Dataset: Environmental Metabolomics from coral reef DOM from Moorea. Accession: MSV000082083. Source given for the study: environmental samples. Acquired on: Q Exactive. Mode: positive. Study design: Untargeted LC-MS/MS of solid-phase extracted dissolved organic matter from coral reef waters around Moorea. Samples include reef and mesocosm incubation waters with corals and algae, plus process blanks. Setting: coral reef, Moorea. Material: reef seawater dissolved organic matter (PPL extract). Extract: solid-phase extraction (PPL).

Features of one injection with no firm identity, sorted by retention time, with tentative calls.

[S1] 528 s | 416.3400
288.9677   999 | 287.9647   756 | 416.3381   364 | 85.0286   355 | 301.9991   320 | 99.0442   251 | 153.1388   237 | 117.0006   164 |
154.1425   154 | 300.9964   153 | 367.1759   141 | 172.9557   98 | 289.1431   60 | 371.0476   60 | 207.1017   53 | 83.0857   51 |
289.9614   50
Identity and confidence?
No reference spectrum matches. Formula: undetermined. Fragments with one fitting formula: 153.1388 C9H17N2+, 99.0442 C5H7O2+, 85.0286 C4H5O2+, 83.0857 C6H11+.

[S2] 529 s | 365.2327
137.0598   999 [C8H9O2+] | 171.1381   622 [C10H19O2+ (loss of C11H14O3)] | 291.1950   415 [C18H27O3+ (loss of C3H6O2)] | 81.0701   266 [C6H9+] | 95.0856   253 [C7H11+] | 365.2292   237 [precursor] | 175.1117   212 [C12H15O+ (loss of C9H18O4)] | 309.2068   208 [C18H29O4+ (loss of C3H4O)] |
347.2581   204 | 107.0855   204 [C8H11+] | 111.0442   202 [C6H7O2+] | 119.0857   195 [C9H11+] | 105.0700   193 [C8H9+] | 93.0700   192 [C7H9+] | 121.1013   189 [C9H13+] | 135.1169   184 [C10H15+] |
333.1692   182 | 109.0649   170 [C7H9O+] | 149.0961   168 [C10H13O+] | 145.1014   168 [C11H13+] | 147.1171   164 [C11H15+] | 161.0961   162 [C11H13O+] | 133.1011   162 [C10H13+] | 135.0806   157 [C9H11O+] |
287.1640   156 [C18H23O3+ (loss of C3H10O2)] | 157.1011   154 [C12H13+] | 171.1169   146 [C13H15+ (loss of C8H18O5)] | 347.1853   145
What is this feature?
Best ion formula, uncertain: C21H33O5+. Estimated probability 0.90.

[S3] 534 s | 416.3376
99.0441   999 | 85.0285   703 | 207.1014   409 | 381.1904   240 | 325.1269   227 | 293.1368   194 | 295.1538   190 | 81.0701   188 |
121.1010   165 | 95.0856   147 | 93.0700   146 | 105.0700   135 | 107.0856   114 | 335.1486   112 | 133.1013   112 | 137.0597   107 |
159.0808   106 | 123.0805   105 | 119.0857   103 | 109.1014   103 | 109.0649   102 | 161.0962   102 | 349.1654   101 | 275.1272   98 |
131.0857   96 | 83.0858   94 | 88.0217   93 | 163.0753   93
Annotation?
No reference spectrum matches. Ranked ion formulas (unconfirmed): C23H46NO5+ 0.48. Fragments with one fitting formula: 133.1013 C10H13+, 131.0857 C10H11+, 123.0805 C8H11O+, 121.1010 C9H13+, 119.0857 C9H11+, 109.1014 C8H13+, 109.0649 C7H9O+, 107.0856 C8H11+, 105.0700 C8H9+, 99.0441 C5H7O2+, 95.0856 C7H11+, 93.0700 C7H9+, 85.0285 C4H5O2+, 83.0858 C6H11+, 81.0701 C6H9+.

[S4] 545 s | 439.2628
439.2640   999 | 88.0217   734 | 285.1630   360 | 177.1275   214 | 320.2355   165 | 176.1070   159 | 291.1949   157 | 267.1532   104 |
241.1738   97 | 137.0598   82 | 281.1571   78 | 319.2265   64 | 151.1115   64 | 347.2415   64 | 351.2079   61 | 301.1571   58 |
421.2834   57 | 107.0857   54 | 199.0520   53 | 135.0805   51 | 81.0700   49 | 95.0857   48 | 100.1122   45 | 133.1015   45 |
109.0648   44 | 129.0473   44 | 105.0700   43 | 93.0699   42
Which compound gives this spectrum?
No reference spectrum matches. Ranked ion formulas (unconfirmed): C23H39N2O4S+ 0.70. The first would be C23H38N2O4S as [M+H]+. Under C23H39N2O4S+: fragment formulas: 347.2415 C22H35OS+, 319.2265 C20H31O3+, 301.1571 C14H25N2O3S+, 291.1949 C18H27O3+, 285.1630 C14H25N2O2S+, 281.1571 C16H25O2S+, 267.1532 C14H23N2OS+, 241.1738 C13H25N2S+, 177.1275 C12H17O+, 176.1070 C11H14NO+, 151.1115 C10H15O+, 137.0598 C8H9O2+, 135.0805 C9H11O+, 133.1015 C10H13+, 129.0473 C5H9N2S+, 109.0648 C7H9O+, 107.0857 C8H11+, 105.0700 C8H9+, 100.1122 C6H14N+, 95.0857 C7H11+, 93.0699 C7H9+, 88.0217 C3H6NS+, 81.0700 C6H9+.

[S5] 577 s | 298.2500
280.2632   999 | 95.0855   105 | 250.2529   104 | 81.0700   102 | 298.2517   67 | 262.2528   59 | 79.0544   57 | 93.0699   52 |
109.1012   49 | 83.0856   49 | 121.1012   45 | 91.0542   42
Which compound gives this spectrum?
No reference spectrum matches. Formula: undetermined. Fragments with one fitting formula: 95.0855 C7H11+, 93.0699 C7H9+, 81.0700 C6H9+, 79.0544 C6H7+.

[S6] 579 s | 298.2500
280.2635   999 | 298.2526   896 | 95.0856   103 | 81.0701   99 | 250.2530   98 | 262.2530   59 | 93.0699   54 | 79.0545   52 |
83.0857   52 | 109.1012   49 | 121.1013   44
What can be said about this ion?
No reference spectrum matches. Formula: undetermined. Fragments with one fitting formula: 95.0856 C7H11+, 93.0699 C7H9+, 83.0857 C6H11+, 81.0701 C6H9+, 79.0545 C6H7+.

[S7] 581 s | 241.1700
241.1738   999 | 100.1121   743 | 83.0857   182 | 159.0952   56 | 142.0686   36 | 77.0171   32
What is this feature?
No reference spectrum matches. Ranked ion formulas (unconfirmed): C16H21N2+ 0.87. The first would be C16H20N2 as [M+H]+. Under C16H21N2+: fragments: 100.1121 C6H14N+, 83.0857 C6H11+.

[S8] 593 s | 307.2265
221.1539   999 [C14H21O2+ (loss of C5H10O)] | 161.1326   389 [C12H17+ (loss of C7H14O3)] | 113.0961   357 [C7H13O+ (loss of C12H18O2)] | 137.0598   333 [C8H9O2+ (loss of C11H22O)] | 95.0856   264 [C7H11+] | 203.1432   249 [C14H19O+ (loss of C5H12O2)] | 175.1483   246 [C13H19+ (loss of C6H12O3)] | 85.1013   235 [C6H13+] |
193.1588   200 [C13H21O+ (loss of C6H10O2)] | 109.1013   189 [C8H13+ (loss of C11H18O3)] | 119.0856   179 [C9H11+ (loss of C10H20O3)] | 123.0805   160 [C8H11O+ (loss of C11H20O2)] | 137.0961   138 [C9H13O+ (loss of C10H18O2)] | 105.0700   134 [C8H9+] | 81.0701   132 [C6H9+] | 99.0805   127 [C6H11O+] |
185.1326   118 | 91.0542   111 [C7H7+] | 79.0544   102 [C6H7+] | 133.1012   100 [C10H13+ (loss of C9H18O3)] | 109.0649   99 [C7H9O+ (loss of C12H22O2)] | 257.1307   96 | 93.0700   89 [C7H9+] | 143.0705   87 [C7H11O3+ (loss of C12H20)] |
101.0598   87 [C5H9O2+] | 147.0805   85 [C10H11O+ (loss of C9H20O2)] | 129.0547   84 [C6H9O3+ (loss of C13H22)] | 133.0648   80 [C9H9O+ (loss of C10H22O2)]
Best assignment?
Best ion formula, uncertain: C19H31O3+. Estimated probability 0.80.

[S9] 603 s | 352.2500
334.2377   999 [C20H32NO3+ (loss of H2O)] | 320.2221   561 [C19H30NO3+ (loss of CH4O)] | 164.1071   119 [C10H14NO+ (loss of C10H20O3)] | 302.2112   42 [C19H28NO2+ (loss of CH6O2)]
Identity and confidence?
Best ion formula, uncertain: C20H34NO4+. Estimated probability 0.60.

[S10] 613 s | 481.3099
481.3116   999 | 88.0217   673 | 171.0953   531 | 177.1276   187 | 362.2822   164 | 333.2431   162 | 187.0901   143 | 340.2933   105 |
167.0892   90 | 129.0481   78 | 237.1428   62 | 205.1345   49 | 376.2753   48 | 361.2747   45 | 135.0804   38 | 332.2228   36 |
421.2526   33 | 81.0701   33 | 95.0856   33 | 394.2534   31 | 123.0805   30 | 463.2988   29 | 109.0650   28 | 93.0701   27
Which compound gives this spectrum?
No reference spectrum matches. Ranked ion formulas (unconfirmed): C26H45N2O4S+ 0.62. The first would be C26H44N2O4S as [M+H]+. Under C26H45N2O4S+: fragment formulas: 463.2988 C26H43N2O3S+, 421.2526 C23H37N2O3S+, 361.2747 C23H37O3+, 333.2431 C21H33O3+, 332.2228 C20H30NO3+, 237.1428 C13H21N2S+, 205.1345 C12H17N2O+, 187.0901 C8H15N2OS+, 177.1276 C12H17O+, 171.0953 C8H15N2S+, 167.0892 C10H15S+, 135.0804 C9H11O+, 129.0481 C5H9N2S+, 123.0805 C8H11O+, 109.0650 C7H9O+, 95.0856 C7H11+, 93.0701 C7H9+, 88.0217 C3H6NS+, 81.0701 C6H9+.

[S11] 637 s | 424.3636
89.0598   999 | 133.0859   725 | 239.1489   452 [C10H23O6+ (loss of C12H27N)] | 407.3369   394 [C22H47O6+ (loss of NH3)] | 85.1013   372 [C6H13+] | 177.1124   135 | 97.1012   61 [C7H13+] | 151.0965   56 [C6H15O4+] |
111.1168   55 [C8H15+] | 406.3477   54 | 99.1168   53 [C7H15+] | 195.1227   46 [C8H19O5+] | 184.9919   42 | 383.2044   41
What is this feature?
Likely Laureth-5, CCCCCCCCCCCCOCCOCCOCCOCCOCCO or a close isomer (C22H46O6, [M+NH4]+). Class: Organooxygen compounds. Estimated probability 0.80.
Candidates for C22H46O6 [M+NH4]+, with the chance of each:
0.80 Laureth-5, CCCCCCCCCCCCOCCOCCOCCOCCOCCO
0.20 something else

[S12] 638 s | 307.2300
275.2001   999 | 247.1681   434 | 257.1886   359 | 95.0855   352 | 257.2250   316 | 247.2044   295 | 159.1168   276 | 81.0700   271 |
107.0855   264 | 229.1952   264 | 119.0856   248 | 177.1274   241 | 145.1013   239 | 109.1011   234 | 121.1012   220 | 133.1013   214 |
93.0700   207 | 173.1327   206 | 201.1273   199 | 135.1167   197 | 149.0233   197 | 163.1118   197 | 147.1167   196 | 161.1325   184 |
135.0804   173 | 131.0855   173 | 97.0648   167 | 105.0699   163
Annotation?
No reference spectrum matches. Formula: undetermined. Fragments with one fitting formula: 107.0855 C8H11+, 105.0699 C8H9+, 97.0648 C6H9O+, 95.0855 C7H11+, 93.0700 C7H9+, 81.0700 C6H9+.

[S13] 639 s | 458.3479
315.1801   999 [C16H27O6+ (loss of C9H21N)] | 121.0648   858 [C8H9O+] | 89.0598   813 | 133.0859   605 | 165.0911   562 [C10H13O2+] | 209.1173   212 [C12H17O3+] | 441.3212   210 [C25H45O6+ (loss of NH3)] | 247.2055   176 [C17H27O+] |
291.2314   176 | 85.1013   143 [C6H13+] | 147.0805   113 [C10H11O+] | 93.0699   112 [C7H9+] | 177.1123   95 | 227.1276   52 [C12H19O4+] | 177.1276   45 [C12H17O+] | 135.0805   44 [C9H11O+] |
271.1533   43 [C14H23O5+ (loss of C11H25NO)]
What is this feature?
Tentatively CCCCCCCCCc1ccc(OCCOCCOCCOCCOCCO)cc1 or a related isomer (C25H44O6, [M+NH4]+). Class: Benzene and substituted derivatives. Estimated probability 0.51.
Candidates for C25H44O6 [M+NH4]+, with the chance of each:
0.28 CCCCCCC(C)(C)c1ccc(OCCOCCOCCOCCOCCO)cc1
0.14 CCCCCCCCCc1ccc(OCCOCCOCCOCCOCCO)cc1
0.58 something else

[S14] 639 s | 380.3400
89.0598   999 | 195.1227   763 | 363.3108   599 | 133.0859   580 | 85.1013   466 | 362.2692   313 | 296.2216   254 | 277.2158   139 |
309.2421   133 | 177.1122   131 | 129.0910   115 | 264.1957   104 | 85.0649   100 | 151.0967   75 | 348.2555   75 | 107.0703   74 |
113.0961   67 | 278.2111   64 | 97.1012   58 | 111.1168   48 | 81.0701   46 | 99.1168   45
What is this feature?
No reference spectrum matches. Formula: undetermined. Fragments with one fitting formula: 151.0967 C6H15O4+, 133.0859 C6H13O3+, 129.0910 C7H13O2+, 113.0961 C7H13O+, 107.0703 C4H11O3+, 97.1012 C7H13+, 89.0598 C4H9O2+, 85.1013 C6H13+, 85.0649 C5H9O+.

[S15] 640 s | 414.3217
271.1538   999 [C14H23O5+ (loss of C9H21N)] | 121.0648   731 [C8H9O+] | 89.0597   482 | 165.0911   472 [C10H13O2+] | 133.0859   257 | 85.1013   153 [C6H13+] | 209.1172   124 [C12H17O3+] | 93.0699   85 [C7H9+] |
177.1122   67 | 147.0804   66 [C10H11O+] | 397.2950   57 [C23H41O5+ (loss of NH3)] | 247.2054   47 | 183.1017   43 [C10H15O3+]
What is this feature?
Likely formula C23H40O5 ([M+NH4]+, ion C23H44NO5+). Estimated probability 1.00.
Candidates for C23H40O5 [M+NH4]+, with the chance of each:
0.30 CCCCCCC(C)(C)c1ccc(OCCOCCOCCOCCO)cc1
0.70 something else
